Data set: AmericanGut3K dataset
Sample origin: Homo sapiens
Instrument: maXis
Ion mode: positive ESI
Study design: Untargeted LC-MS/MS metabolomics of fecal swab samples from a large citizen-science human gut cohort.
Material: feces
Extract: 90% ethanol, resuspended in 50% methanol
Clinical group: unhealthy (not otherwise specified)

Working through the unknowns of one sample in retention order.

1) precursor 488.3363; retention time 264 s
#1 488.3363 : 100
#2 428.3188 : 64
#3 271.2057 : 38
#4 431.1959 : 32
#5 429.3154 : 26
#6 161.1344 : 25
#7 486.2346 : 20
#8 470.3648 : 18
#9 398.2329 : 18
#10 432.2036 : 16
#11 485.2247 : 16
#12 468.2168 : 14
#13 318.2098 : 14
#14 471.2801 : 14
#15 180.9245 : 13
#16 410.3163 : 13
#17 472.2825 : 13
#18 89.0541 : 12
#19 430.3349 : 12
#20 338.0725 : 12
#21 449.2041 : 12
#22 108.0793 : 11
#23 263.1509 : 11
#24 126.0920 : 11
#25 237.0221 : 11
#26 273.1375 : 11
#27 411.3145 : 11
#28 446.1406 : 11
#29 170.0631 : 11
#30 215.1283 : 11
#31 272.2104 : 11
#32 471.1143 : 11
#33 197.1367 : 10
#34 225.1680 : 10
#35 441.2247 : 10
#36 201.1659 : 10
Best ion formula, uncertain: C29H46NO5+. Some main peaks are unassigned, so the spectrum may be mixed.

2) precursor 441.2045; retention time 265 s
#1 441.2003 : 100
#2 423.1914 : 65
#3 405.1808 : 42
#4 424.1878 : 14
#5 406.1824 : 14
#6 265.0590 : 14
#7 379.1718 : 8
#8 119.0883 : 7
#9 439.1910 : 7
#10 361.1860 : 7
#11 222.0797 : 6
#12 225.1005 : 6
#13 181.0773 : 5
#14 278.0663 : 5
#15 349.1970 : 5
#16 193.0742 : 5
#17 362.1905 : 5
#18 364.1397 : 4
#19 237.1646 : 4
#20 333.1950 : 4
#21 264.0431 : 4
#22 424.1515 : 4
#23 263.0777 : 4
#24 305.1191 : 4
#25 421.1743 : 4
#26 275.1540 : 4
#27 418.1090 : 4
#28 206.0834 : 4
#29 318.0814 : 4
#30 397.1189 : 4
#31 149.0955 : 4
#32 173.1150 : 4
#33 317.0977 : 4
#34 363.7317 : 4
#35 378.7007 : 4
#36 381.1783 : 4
Best ion formula, uncertain: C24H29N2O6+. This scan alone may not settle the call.
Annotated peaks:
- 149.0955: C10H13O+
- 225.1005: C14H13N2O+
- 237.1646: C18H21+
- 265.0590: C15H9N2O3+
- 275.1540: C19H19N2+
- 278.0663: C13H12NO6+
- 333.1950: C22H25N2O+
- 381.1783: C22H25N2O4+
- 405.1808: C24H25N2O4+
- 423.1914: C24H27N2O5+
- 441.2003: C24H29N2O6+ (precursor)

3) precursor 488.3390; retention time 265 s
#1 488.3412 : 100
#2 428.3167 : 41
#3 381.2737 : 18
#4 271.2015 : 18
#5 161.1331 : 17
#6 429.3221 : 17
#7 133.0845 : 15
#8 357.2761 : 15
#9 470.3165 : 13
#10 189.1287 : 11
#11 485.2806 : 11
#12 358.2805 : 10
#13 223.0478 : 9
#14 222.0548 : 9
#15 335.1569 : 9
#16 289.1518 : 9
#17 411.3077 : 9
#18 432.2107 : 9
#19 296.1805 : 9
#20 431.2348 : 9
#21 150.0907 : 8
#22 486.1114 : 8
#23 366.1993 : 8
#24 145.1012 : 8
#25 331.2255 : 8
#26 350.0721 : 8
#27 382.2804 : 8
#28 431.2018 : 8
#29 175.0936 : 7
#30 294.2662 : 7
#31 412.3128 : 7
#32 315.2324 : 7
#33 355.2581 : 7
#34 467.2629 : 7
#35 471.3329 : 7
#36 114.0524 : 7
Neutral losses: C2H4O2 to 428.3167. Low-mass fragments fit 161.1331 C12H17+, 145.1012 C11H13+.

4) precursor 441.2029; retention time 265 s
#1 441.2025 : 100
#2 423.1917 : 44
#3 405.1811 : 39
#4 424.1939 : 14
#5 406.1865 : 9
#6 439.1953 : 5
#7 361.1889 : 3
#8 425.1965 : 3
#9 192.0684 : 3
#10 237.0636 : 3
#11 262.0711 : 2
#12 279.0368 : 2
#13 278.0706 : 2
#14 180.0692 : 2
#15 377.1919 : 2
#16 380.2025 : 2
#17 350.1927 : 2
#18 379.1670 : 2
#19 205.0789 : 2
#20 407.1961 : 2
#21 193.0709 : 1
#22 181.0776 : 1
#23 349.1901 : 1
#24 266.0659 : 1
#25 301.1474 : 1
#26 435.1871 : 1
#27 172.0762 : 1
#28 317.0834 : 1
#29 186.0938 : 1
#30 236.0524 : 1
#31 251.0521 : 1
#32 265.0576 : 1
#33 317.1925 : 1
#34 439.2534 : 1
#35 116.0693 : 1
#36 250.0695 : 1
Ion C24H29N2O6+, likely [M+H]+ of C24H28N2O6; structure open.
Annotated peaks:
- 262.0711: C13H12NO5+
- 361.1889: C23H25N2O2+
- 405.1811: C24H25N2O4+
- 423.1917: C24H27N2O5+
- 441.2025: C24H29N2O6+ (precursor)

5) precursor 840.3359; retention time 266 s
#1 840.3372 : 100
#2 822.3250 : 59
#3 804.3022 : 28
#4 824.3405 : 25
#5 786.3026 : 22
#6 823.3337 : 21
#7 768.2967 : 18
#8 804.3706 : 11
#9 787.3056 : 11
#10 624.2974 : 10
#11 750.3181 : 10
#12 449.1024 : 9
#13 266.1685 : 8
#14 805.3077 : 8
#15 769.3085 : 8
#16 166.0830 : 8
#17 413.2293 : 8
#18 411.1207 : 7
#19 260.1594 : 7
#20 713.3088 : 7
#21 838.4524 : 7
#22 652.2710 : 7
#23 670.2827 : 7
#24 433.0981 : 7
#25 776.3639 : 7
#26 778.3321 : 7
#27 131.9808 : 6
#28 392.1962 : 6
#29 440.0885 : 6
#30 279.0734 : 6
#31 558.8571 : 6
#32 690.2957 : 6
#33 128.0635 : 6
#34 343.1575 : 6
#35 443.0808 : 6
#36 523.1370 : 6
Neutral losses: H2O to 822.3250, 3 H2O to 786.3026.

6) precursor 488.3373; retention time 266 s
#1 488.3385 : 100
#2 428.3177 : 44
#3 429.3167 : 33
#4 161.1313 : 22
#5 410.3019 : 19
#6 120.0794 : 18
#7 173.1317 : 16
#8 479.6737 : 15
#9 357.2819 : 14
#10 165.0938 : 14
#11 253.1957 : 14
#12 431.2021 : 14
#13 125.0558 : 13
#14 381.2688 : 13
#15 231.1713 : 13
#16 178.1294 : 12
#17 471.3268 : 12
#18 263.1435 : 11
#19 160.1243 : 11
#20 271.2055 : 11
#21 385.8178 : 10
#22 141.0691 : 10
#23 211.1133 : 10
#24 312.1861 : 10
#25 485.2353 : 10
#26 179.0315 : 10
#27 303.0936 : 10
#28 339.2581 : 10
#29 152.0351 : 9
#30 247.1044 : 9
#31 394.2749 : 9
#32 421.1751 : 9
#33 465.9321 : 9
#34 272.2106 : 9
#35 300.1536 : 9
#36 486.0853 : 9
Best ion formula, uncertain: C29H46NO5+.

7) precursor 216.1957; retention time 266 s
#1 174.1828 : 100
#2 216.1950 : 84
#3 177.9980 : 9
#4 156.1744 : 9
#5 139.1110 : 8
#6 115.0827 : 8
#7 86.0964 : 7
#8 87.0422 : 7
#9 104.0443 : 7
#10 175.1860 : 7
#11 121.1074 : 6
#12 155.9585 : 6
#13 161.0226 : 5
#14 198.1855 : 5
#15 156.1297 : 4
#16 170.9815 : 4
Composition C12H26NO2+; not identified further. This scan alone may not settle the call. Some main peaks are unassigned, so the spectrum may be mixed.

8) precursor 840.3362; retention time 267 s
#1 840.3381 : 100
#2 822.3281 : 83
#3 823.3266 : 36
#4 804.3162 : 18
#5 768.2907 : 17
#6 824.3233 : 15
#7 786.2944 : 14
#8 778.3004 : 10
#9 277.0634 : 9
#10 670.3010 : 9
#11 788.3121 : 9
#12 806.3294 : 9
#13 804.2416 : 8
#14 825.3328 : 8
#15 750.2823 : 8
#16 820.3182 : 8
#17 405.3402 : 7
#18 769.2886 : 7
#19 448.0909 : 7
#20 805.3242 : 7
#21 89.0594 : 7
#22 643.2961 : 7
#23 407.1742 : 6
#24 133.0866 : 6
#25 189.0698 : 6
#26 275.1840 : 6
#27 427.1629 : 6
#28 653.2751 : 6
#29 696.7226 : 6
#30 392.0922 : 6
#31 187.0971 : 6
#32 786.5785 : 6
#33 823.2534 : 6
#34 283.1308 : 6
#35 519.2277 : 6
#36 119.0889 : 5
Neutral losses: H2O to 822.3281, 2 H2O to 804.3162. Low-mass fragments fit 133.0866 C6H13O3+, 89.0594 C4H9O2+.

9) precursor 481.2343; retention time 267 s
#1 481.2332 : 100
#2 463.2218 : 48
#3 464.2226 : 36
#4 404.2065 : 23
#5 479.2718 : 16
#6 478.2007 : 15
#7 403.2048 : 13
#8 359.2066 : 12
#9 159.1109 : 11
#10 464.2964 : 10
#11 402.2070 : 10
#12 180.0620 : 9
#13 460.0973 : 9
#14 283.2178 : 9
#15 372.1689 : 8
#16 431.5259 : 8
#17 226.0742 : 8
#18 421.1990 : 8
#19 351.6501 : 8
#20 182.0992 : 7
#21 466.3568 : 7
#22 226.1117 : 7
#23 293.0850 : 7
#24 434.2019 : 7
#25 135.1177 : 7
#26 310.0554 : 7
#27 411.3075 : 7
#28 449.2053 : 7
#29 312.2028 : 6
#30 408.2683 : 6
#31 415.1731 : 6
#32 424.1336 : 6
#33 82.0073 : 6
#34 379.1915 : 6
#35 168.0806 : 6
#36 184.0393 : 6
Neutral losses: H2O to 463.2218, CH4O to 449.2053.

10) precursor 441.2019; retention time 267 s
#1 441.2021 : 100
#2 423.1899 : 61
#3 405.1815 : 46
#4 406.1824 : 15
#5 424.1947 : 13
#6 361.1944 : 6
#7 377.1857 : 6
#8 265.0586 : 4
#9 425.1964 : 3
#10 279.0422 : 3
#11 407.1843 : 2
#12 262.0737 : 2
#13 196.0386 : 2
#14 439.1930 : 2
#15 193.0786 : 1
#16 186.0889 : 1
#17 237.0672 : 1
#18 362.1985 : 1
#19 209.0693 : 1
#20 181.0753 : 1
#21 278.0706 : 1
Ion C24H29N2O6+, likely [M+H]+ of C24H28N2O6; structure open.
Annotated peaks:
- 265.0586: C15H9N2O3+
- 377.1857: C23H25N2O3+
- 405.1815: C24H25N2O4+
- 423.1899: C24H27N2O5+
- 441.2021: C24H29N2O6+ (precursor)

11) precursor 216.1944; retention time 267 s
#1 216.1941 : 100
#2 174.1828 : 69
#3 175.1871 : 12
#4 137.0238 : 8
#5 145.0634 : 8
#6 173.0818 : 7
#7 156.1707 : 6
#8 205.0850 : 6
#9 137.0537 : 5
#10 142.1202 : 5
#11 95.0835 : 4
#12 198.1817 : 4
Composition C12H26NO2+; not identified further. This scan alone may not settle the call.

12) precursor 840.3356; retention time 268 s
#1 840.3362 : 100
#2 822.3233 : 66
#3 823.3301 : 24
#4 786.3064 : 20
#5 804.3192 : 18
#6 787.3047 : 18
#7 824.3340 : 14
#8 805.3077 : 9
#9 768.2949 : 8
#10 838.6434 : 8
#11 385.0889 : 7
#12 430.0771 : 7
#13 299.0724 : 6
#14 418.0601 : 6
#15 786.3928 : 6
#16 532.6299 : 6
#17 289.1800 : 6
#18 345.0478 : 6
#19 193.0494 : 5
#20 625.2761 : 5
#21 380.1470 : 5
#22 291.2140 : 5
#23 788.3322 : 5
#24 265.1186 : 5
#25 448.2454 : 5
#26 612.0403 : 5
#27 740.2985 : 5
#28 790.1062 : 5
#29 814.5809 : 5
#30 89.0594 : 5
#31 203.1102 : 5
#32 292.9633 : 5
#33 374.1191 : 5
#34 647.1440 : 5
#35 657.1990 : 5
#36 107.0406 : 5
Neutral losses: H2O to 822.3233, 3 H2O to 786.3064. Low-mass fragments fit 89.0594 C4H9O2+.

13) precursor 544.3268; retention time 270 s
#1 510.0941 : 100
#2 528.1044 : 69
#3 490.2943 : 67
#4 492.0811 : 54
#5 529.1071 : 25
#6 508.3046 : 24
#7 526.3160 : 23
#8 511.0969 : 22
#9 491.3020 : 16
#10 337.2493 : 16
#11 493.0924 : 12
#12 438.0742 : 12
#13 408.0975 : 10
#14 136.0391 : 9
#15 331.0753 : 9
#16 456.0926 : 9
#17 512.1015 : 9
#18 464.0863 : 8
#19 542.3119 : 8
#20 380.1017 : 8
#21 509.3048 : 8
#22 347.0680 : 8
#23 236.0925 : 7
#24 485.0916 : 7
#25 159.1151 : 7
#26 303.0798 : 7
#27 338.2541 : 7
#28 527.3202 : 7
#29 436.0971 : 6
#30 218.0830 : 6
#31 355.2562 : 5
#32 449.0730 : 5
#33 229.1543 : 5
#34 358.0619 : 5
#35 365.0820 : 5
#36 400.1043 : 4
Composition C31H46NO7+; not identified further. This scan alone may not settle the call. Some main peaks are unassigned, so the spectrum may be mixed.

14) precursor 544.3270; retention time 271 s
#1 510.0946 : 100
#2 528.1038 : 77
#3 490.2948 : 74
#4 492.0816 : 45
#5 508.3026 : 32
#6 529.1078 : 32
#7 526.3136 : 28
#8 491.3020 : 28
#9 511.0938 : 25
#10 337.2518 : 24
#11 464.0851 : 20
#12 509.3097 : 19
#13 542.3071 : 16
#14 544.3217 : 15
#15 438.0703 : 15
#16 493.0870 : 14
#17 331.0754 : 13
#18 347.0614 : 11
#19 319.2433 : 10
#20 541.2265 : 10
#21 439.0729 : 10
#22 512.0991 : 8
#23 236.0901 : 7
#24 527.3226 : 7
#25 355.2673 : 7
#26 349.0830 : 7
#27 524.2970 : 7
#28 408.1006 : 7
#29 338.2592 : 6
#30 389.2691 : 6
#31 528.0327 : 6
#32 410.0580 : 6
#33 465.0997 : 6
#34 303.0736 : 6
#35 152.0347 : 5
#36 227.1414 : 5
Composition C31H46NO7+; not identified further. This scan alone may not settle the call. Some main peaks are unassigned, so the spectrum may be mixed.

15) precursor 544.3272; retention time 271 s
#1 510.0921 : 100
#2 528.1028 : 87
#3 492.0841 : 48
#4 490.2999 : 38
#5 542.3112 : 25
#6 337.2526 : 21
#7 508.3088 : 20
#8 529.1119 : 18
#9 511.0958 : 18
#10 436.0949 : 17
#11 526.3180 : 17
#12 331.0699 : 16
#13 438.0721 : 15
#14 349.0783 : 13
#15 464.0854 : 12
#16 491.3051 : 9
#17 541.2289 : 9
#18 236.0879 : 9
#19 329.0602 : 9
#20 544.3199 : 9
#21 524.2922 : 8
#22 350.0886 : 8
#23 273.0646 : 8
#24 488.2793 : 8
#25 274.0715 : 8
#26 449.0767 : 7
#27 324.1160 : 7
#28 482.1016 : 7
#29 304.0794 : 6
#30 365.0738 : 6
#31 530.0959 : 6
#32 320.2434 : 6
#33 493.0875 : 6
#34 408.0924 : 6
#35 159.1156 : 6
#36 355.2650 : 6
Composition C31H46NO7+; not identified further. This scan alone may not settle the call. Some main peaks are unassigned, so the spectrum may be mixed.

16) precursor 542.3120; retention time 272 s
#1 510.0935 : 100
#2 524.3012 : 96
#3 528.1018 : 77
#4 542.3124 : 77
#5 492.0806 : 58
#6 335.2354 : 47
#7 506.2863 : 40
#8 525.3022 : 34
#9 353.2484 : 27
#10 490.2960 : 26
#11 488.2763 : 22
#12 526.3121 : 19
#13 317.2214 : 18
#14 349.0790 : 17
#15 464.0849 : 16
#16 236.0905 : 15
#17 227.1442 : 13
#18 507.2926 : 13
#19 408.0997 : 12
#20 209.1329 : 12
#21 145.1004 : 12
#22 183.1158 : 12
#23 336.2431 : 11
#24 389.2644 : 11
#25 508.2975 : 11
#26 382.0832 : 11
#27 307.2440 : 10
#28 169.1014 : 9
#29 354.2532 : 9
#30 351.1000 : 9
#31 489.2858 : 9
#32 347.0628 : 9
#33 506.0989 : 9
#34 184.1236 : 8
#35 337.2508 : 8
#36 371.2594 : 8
Best ion formula, uncertain: C31H44NO7+. This scan alone may not settle the call.
